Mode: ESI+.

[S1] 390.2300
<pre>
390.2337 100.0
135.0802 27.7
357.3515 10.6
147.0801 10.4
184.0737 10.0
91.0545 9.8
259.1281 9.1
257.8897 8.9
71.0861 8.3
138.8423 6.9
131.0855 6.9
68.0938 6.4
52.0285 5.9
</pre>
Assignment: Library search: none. Formula: undetermined. Fragments with one fitting formula: 135.0802 C9H11O+, 131.0855 C10H11+, 91.0545 C7H7+, 71.0861 C5H11+. Commonly read as 91.0545 (benzyl or tropylium), though other structures fit. tR 349 s.

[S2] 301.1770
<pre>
301.1775 100.0 = C17H26NaO3+ (precursor)
283.2051 56.3
131.0856 55.0 = C10H11+
117.0698 44.5 = C9H9+
157.1011 41.5 = C12H13+
171.1174 36.4 = C13H15+
145.1013 35.5 = C11H13+
129.0699 34.5 = C10H9+
241.1946 33.3
265.1945 33.2
143.0854 29.3 = C11H11+
255.2113 27.6
105.0698 27.5 = C8H9+
93.0699 26.9 = C7H9+
</pre>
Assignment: Best ion formula, uncertain: C17H26NaO3+. tR 360 s.

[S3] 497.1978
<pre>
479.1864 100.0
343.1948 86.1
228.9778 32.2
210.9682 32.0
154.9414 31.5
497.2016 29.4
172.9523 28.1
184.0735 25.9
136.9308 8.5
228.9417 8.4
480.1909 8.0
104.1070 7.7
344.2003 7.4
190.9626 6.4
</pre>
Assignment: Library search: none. Formula: undetermined. Losses from the precursor: H2O to 479.1864. Fragments with one fitting formula: 104.1070 C5H14NO+. tR 360 s.

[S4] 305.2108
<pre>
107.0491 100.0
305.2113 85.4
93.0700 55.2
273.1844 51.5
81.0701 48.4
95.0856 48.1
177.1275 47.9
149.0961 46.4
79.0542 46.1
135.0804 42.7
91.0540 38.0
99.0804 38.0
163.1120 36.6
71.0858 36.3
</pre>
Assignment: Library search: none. Formula: undetermined. Losses from the precursor: CH4O to 273.1844. Fragments with one fitting formula: 163.1120 C11H15O+, 149.0961 C10H13O+, 135.0804 C9H11O+, 107.0491 C7H7O+, 99.0804 C6H11O+, 95.0856 C7H11+, 93.0700 C7H9+, 91.0540 C7H7+, 81.0701 C6H9+, 79.0542 C6H7+, 71.0858 C5H11+. Commonly read as 91.0540 (benzyl or tropylium), though other structures fit. tR 361 s.

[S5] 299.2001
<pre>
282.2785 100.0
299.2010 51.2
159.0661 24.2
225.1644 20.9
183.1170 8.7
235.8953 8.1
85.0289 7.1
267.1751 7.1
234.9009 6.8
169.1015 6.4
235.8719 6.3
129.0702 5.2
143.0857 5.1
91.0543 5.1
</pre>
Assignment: Best ion formula, uncertain: C20H27O2+. A better scan would help confirm this. Some main peaks are unassigned, so the spectrum may be mixed. tR 367 s.

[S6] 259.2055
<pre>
259.2053 100.0 = C18H27O+ (precursor)
225.8864 39.0
207.8754 38.1
241.1945 37.5 = C18H25+
145.1011 35.0 = C11H13+
95.0856 25.6 = C7H11+
235.8954 24.1
185.1328 23.3 = C14H17+
235.8706 21.4
171.1167 20.3 = C13H15+
133.1012 19.6 = C10H13+
143.0857 18.9 = C11H11+
91.0542 11.8 = C7H7+
119.0854 11.4 = C9H11+
</pre>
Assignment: Ion formula C18H27O+; adduct and structure open. tR 375 s.

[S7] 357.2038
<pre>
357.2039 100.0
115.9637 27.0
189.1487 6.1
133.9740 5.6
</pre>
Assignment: Ion formula C20H30NaO4+; adduct and structure open. A better scan would help confirm this. tR 377 s.

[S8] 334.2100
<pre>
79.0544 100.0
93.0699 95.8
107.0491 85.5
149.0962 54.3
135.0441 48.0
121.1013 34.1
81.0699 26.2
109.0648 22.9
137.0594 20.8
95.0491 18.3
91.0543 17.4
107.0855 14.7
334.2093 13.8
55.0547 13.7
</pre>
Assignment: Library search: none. Formula: undetermined. Fragments with one fitting formula: 149.0962 C10H13O+, 121.1013 C9H13+, 109.0648 C7H9O+, 107.0855 C8H11+, 107.0491 C7H7O+, 95.0491 C6H7O+, 93.0699 C7H9+, 91.0543 C7H7+, 81.0699 C6H9+, 79.0544 C6H7+, 55.0547 C4H7+. Commonly read as 91.0543 (benzyl or tropylium), though other structures fit. tR 389 s.

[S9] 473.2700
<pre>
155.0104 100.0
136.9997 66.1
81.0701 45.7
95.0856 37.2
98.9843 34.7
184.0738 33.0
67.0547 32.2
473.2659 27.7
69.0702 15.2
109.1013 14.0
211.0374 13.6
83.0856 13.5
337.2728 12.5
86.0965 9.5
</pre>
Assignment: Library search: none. Formula: undetermined. Fragments with one fitting formula: 109.1013 C8H13+, 95.0856 C7H11+, 86.0965 C5H12N+, 83.0856 C6H11+, 81.0701 C6H9+, 69.0702 C5H9+, 67.0547 C5H7+. tR 396 s.

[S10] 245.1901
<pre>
245.1897 100.0 = C17H25O+ (precursor)
147.0804 24.3 = C10H11O+
161.1325 22.6 = C12H17+
105.0700 19.1 = C8H9+
227.1794 18.8 = C17H23+
201.1635 15.2 = C15H21+
145.1011 12.8 = C11H13+
91.0540 12.7 = C7H7+
117.0700 12.3 = C9H9+
131.0856 12.1 = C10H11+
161.0962 12.1 = C11H13O+
133.1017 11.5 = C10H13+
143.0854 7.4 = C11H11+
119.0856 7.1 = C9H11+
</pre>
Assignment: A weak lead: FA 17:4, C17H26O2, [M+H-H2O]+. tR 402 s.

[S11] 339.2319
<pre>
339.2318 100.0 = C23H31O2+ (precursor)
81.0699 26.7 = C6H9+
95.0856 26.7 = C7H11+
197.1325 26.3 = C15H17+
307.2049 23.8 = C22H27O+
169.1010 20.7 = C13H13+
265.1947 20.4 = C20H25+
91.0543 19.3 = C7H7+
141.0699 18.9 = C11H9+
69.0701 18.6 = C5H9+
93.0701 17.7 = C7H9+
117.0703 15.0 = C9H9+
171.1167 11.1 = C13H15+
67.0546 10.8 = C5H7+
</pre>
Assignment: Ion formula C23H31O2+; adduct and structure open. A better scan would help confirm this. tR 403 s.

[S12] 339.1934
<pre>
339.1932 100.0 = C20H28NaO3+ (precursor)
81.0700 33.2 = C6H9+
67.0545 20.4 = C5H7+
296.2578 20.1
95.0856 13.6 = C7H11+
69.0704 10.8 = C5H9+
109.1013 10.5 = C8H13+
307.2050 10.1
289.1939 8.9
60.0448 8.5
131.0858 8.5 = C10H11+
169.1024 8.4
55.0546 8.2 = C4H7+
83.0856 7.5 = C6H11+
</pre>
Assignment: Best ion formula, uncertain: C20H28NaO3+. A better scan would help confirm this. tR 413 s.

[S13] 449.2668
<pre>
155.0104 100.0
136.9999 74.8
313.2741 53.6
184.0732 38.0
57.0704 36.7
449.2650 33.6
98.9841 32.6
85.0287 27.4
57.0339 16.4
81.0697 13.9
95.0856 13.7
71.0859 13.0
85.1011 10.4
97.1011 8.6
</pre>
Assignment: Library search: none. Ranked ion formulas (unconfirmed): C22H42O7P+ (score 0.23, explains 91%). Fragments with one fitting formula: 97.1011 C7H13+, 95.0856 C7H11+, 85.1011 C6H13+, 85.0287 C4H5O2+, 81.0697 C6H9+, 71.0859 C5H11+, 57.0704 C4H9+, 57.0339 C3H5O+. tR 413 s.

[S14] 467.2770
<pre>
313.2734 100.0 = C19H37O3+
155.0106 56.6 = C3H8O5P+
57.0704 26.5 = C4H9+
81.0701 19.6 = C6H9+
95.0855 17.1 = C7H11+
85.1013 16.7 = C6H13+
184.0733 9.7
98.9842 9.0 = H4O4P+
71.0857 7.6 = C5H11+
86.0966 7.2
83.0860 7.1 = C6H11+
448.0844 5.0
423.8779 5.0
339.2148 4.8
</pre>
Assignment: Best ion formula, uncertain: C22H44O8P+. tR 416 s.

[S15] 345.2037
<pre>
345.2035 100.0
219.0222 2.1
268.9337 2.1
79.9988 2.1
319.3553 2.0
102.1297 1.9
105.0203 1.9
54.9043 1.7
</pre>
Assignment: Best ion formula, uncertain: C19H30NaO4+. A better scan would help confirm this. tR 436 s.

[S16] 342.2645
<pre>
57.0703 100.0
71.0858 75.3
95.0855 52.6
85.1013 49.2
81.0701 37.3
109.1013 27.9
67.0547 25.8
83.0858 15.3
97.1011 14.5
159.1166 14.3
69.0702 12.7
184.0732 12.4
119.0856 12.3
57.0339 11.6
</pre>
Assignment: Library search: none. Ranked ion formulas (unconfirmed): C19H36NO4+ (score 0.76, explains 97%). Under C19H36NO4+: assigned ions: 159.1166 C12H15+, 119.0856 C9H11+, 109.1013 C8H13+, 97.1011 C7H13+, 95.0855 C7H11+, 85.1013 C6H13+, 83.0858 C6H11+, 81.0701 C6H9+, 71.0858 C5H11+, 69.0702 C5H9+, 67.0547 C5H7+, 57.0703 C4H9+, 57.0339 C3H5O+. tR 443 s.

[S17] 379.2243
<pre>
379.2242 100.0 = C23H32NaO3+ (precursor)
89.0595 10.0
151.0965 2.6
133.0854 2.0
232.2085 1.9
90.0632 1.8
195.1573 1.8
161.1526 1.5 = C9H21O2+
125.1004 1.5
</pre>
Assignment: Best ion formula, uncertain: C23H32NaO3+. A better scan would help confirm this. tR 446 s.

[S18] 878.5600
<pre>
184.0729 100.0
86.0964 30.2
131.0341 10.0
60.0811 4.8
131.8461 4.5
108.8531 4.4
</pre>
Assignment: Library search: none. Formula: undetermined. Fragments with one fitting formula: 131.0341 C5H7O4+, 86.0964 C5H12N+. tR 448 s.

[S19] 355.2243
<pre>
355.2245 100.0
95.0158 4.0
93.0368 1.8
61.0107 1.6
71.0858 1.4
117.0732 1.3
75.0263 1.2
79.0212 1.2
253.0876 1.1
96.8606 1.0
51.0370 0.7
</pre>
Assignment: Best ion formula, uncertain: C21H32NaO3+. This ion alone may not settle the call. tR 449 s.

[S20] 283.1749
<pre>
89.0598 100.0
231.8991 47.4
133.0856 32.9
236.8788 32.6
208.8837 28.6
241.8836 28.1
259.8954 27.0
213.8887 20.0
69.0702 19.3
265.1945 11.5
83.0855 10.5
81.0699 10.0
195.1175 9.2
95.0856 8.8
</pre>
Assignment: Ion formula C12H27O7+; adduct and structure open. A better scan would help confirm this. tR 467 s.

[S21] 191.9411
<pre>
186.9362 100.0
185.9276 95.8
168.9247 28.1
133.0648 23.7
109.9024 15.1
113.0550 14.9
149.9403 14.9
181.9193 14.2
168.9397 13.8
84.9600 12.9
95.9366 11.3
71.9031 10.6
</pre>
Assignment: Likely inorganic or metal-containing ion. tR 728 s.

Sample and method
Source: Mus musculus
Mass spectrometer: Q Exactive
Extract: methanol-water (1:1)
Sex: female
Material: kidney
Method: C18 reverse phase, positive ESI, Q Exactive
Data set: ABX 3D Mouse Plates 17-21
